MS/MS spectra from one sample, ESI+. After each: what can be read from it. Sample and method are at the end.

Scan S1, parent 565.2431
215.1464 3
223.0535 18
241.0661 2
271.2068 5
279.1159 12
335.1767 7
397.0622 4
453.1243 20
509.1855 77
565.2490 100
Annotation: Tentative composition C29H43O7P2+. Retention time: 290 s.
Fragment ions: 565.2490: C29H43O7P2+ (precursor); 509.1855: C25H35O7P2+ loss of C4H8; 453.1243: C21H27O7P2+; 397.0622: C17H19O7P2+; 271.2068: C19H27O+

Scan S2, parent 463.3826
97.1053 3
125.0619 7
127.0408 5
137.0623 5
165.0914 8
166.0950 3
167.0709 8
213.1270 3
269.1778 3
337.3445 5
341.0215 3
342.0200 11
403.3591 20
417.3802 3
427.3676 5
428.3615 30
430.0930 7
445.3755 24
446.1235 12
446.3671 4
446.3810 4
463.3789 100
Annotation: Neutral losses: H2O to 445.3755, 2 H2O to 427.3676, CH2O2 to 417.3802. No confident formula. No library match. Retention time: 299 s.

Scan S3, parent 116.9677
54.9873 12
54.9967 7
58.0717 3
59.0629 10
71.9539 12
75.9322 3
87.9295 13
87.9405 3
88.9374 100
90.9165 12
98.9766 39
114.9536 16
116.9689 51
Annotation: Likely inorganic or metal-containing ion. Retention time: 303 s.

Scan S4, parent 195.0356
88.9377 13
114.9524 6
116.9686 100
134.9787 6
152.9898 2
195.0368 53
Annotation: Likely inorganic or metal-containing ion. Retention time: 303 s.

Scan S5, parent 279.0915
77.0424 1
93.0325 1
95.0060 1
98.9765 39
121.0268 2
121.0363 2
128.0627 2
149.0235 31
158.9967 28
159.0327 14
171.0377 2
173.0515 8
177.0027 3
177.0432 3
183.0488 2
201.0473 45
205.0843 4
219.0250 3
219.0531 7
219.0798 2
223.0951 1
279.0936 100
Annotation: [M+H]+ of C18H15OP: Triphenylphosphine oxide, O=P(c1ccccc1)(c1ccccc1)c1ccccc1, or an isomer much like it. Retention time: 304 s.

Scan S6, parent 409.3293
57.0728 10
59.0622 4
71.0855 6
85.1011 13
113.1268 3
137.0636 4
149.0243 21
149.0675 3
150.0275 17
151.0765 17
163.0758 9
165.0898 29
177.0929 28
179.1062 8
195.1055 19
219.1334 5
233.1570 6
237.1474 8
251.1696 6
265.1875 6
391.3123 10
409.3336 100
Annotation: Tentative composition C25H45O4+. This scan alone may not settle the call. Retention time: 304 s.

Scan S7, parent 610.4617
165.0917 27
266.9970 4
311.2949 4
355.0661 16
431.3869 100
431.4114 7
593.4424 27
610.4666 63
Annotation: Tentatively Cc1c(C)c2c(c(C)c1OC1OC(CO)C(O)C(O)C1O)CCC(C)(CCCC(C)CCCC(C)CCCC(C)C)O2 or a related isomer (C35H60O7, [M+NH4]+). Likely class: Prenol lipids. Retention time: 305 s.
Possible structures for C35H60O7 [M+NH4]+ (probability): 0.67 Cc1c(C)c2c(c(C)c1OC1OC(CO)C(O)C(O)C1O)CCC(C)(CCCC(C)CCCC(C)CCCC(C)C)O2; 0.05 Cc1c(C)c2c(c(C)c1OC1OC(C(O)CO)C(O)C1O)CCC(C)(CCCC(C)CCCC(C)CCCC(C)C)O2; 0.28 none of these
Fragment ions: 610.4666: C35H64NO7+ (precursor); 593.4424: C35H61O7+ loss of NH3; 431.4114: C26H55O4+; 431.3869: C29H51O2+; 165.0917: C10H13O2+

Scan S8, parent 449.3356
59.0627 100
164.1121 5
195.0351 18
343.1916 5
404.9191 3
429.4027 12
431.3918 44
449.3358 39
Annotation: Tentative composition C29H46NaO2+. This ion alone may not settle the call. Retention time: 306 s.

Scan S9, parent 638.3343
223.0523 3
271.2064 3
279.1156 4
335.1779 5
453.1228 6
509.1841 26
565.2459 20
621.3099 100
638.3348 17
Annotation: Tentative composition C33H54NO7P2+. Retention time: 307 s.
Possible structures for C33H50O7P2 [M+NH4]+ (probability): 0.39 CC(C)(C)c1ccc(OP2OCC3(CO2)COP(=O)(Oc2ccc(C(C)(C)C)cc2C(C)(C)C)OC3)c(C(C)(C)C)c1; 0.61 none of these
Fragment ions: 638.3348: C33H54NO7P2+ (precursor); 621.3099: C33H51O7P2+ loss of NH3; 565.2459: C29H43O7P2+ loss of C4H11N; 509.1841: C25H35O7P2+; 453.1228: C21H27O7P2+

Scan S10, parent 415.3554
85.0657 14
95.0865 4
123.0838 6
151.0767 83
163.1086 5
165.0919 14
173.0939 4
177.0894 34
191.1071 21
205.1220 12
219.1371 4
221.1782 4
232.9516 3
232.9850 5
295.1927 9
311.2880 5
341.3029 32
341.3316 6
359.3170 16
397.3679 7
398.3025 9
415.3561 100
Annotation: Tentative composition C28H47O2+. This scan alone may not settle the call. Retention time: 309 s.
Possible structures for C28H46O2 [M+H]+ (probability): 0.11 CC(C)=CCCC(C)CCCC(C)CCCC1(C)CCc2cc(O)c(C)c(C)c2O1; 0.10 CC(C)=CCCC(C)CCCC(C)CCCC1(C)CCc2c(C)c(O)cc(C)c2O1; 0.09 CC(=CCCC(C)CCCC1(C)CCc2c(C)c(O)cc(C)c2O1)CCCC(C)C; 0.09 CC(=CCCC(C)CCCC1(C)CCc2cc(O)c(C)c(C)c2O1)CCCC(C)C; 0.07 CC(=CCCC1(C)CCc2cc(O)c(C)c(C)c2O1)CCCC(C)CCCC(C)C; 0.54 none of these
Fragment ions: 415.3561: C28H47O2+ (precursor); 219.1371: C14H19O2+; 205.1220: C13H17O2+; 191.1071: C12H15O2+; 165.0919: C10H13O2+; 151.0767: C9H11O2+; 95.0865: C7H11+; 85.0657: C5H9O+

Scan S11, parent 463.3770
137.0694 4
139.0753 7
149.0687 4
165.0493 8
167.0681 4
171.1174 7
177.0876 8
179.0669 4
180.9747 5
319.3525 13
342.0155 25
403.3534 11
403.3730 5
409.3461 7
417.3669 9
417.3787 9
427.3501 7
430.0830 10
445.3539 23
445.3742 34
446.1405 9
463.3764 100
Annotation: The ion is C29H51O4+. This scan alone may not settle the call. Retention time: 310 s.

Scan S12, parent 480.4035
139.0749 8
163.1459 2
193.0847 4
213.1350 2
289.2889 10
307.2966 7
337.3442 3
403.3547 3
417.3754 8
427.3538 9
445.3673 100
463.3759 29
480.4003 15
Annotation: Likely formula C29H50O4 ([M+NH4]+, ion C29H54NO4+). Retention time: 310 s.
Possible structures for C29H50O4 [M+NH4]+ (probability): 0.19 Alpha-Tocospiro A, CC(=O)C1(O)C(C)=C(C)C(=O)C12CCC(C)(CCCC(C)CCCC(C)CCCC(C)C)O2; 0.12 CC1=C(C)C(=O)C2(CCC(C)(O)CCCC(C)CCCC(C)CCCC(C)C)OC2(C)C1=O; 0.07 CC(=O)C12OC(C)(CCCC(C)CCCC(C)CCCC(C)C)CCC1(O)C(=O)C(C)=C2C; 0.62 none of these
Fragment ions: 463.3759: C29H51O4+ loss of NH3; 445.3673: C29H49O3+ loss of H2O + NH3; 417.3754: C28H49O2+ loss of CH5NO2; 289.2889: C21H37+; 139.0749: C8H11O2+

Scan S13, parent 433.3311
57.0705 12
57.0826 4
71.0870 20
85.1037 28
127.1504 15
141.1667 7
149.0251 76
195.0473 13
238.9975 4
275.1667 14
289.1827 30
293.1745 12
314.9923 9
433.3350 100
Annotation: Likely formula C27H44O4 ([M+H]+, ion C27H45O4+). Likely class: Benzene and substituted derivatives. Retention time: 311 s.
Possible structures for C27H44O4 [M+H]+ (probability): 0.30 2-O-decyl 1-O-nonyl benzene-1,2-dicarboxylate, CCCCCCCCCCOC(=O)c1ccccc1C(=O)OCCCCCCCCC; 0.03 CC(C)CCCCCCCOC(=O)c1ccccc1C(=O)OCCCCCCC(C)C; 0.03 CC(CCCOC(=O)c1ccccc1C(=O)OCCC(C)CC(C)(C)C)CC(C)(C)C (in silico); 0.64 none of these
Fragment ions: 433.3350: C27H45O4+ (precursor); 293.1745: C17H25O4+; 289.1827: C18H25O3+; 275.1667: C17H23O3+; 149.0251: C8H5O3+; 71.0870: C5H11+; 57.0705: C4H9+

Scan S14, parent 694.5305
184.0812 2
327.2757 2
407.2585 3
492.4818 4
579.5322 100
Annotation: Tentative composition C37H77NO8P+. This scan alone may not settle the call. Retention time: 311 s.

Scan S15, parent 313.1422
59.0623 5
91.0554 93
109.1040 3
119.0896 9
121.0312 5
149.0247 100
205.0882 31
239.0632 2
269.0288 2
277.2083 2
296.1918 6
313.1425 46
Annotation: Likely Benzyl butyl phthalate, CCCCOC(=O)c1ccccc1C(=O)OCc1ccccc1 or a close isomer (C19H20O4, [M+H]+). Likely class: Benzene and substituted derivatives. Retention time: 314 s.
Possible structures for C19H20O4 [M+H]+ (probability): 0.44 Benzyl butyl phthalate, CCCCOC(=O)c1ccccc1C(=O)OCc1ccccc1; 0.56 none of these
Fragment ions: 313.1425: C19H21O4+ (precursor); 205.0882: C12H13O3+; 149.0247: C8H5O3+; 91.0554: C7H7+

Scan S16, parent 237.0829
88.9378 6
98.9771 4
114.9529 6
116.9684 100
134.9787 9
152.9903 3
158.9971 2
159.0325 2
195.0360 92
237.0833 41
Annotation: Likely calcium adduct ion: CaC8H21O3S+. Retention time: 316 s.

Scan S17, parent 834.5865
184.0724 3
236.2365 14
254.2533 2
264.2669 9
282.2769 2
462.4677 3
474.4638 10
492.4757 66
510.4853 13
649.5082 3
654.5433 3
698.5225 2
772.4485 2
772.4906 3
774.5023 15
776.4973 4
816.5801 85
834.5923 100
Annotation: A weak lead: Hex2Cer 32:1;O2, C44H83NO13, [M+H]+. Retention time: 317 s.
Fragment ions: 834.5923: C44H84NO13+ (precursor); 816.5801: C44H82NO12+ loss of H2O; 510.4853: C32H64NO3+; 492.4757: C32H62NO2+; 236.2365: C16H30N+

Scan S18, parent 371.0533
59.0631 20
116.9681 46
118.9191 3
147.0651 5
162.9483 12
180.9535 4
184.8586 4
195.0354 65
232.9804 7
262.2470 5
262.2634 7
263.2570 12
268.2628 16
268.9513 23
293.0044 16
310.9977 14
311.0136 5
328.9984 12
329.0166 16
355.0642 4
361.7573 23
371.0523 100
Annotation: Likely metal adduct ion. This scan alone may not settle the call. Retention time: 322 s.

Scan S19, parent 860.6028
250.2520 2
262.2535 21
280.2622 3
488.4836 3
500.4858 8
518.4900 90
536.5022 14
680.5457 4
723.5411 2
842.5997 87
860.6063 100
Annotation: The ion is C46H86NO13+. Likely class: Sphingolipids. Retention time: 323 s.
Fragment ions: 860.6063: C46H86NO13+ (precursor); 842.5997: C46H84NO12+ loss of H2O; 680.5457: C40H74NO7+; 536.5022: C34H66NO3+; 500.4858: C34H62NO+; 262.2535: C18H32N+

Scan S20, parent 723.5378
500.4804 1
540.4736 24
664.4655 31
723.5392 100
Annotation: A weak lead: SM 34:2;O2, C39H77N2O6P, [M+Na]+. Retention time: 325 s.
Fragment ions: 723.5392: C39H77N2NaO6P+ (precursor); 664.4655: C36H68NNaO6P+ loss of C3H9N

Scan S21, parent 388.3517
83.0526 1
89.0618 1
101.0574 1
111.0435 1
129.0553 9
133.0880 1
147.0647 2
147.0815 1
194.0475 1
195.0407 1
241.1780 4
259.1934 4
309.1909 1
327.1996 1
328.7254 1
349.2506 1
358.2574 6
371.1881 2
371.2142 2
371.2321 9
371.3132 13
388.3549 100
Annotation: The ion is C24H47NNaO+. This ion alone may not settle the call. Retention time: 332 s.

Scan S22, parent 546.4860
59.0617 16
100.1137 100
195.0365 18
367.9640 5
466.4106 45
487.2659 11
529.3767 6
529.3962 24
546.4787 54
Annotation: By mass alone: 100.1137 C6H14N+, 59.0617 C2H7N2+. No confident formula. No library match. Retention time: 337 s.

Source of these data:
Sample origin: Homo sapiens
Sample metadata: method: positive mode QTOF; clinical group: healthy control; material: fasted plasma
Dataset: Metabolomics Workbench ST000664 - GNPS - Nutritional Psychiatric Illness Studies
